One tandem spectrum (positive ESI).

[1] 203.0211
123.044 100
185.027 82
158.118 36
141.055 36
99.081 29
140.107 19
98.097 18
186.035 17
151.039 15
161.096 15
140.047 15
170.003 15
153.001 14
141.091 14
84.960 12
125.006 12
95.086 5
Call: Not annotated. RT 1.3 min.

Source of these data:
Species: Amycolatopsis
Acquired on: Q-Exactive
Preparation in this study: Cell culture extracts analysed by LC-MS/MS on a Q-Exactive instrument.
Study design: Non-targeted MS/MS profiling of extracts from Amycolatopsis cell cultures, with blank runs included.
Material: cell culture extract
Method: Q-Exactive LC-MS/MS
Project: Amycolatopsis Extracts
Tags: Amycolatopsis, LC-MS/MS, extracts
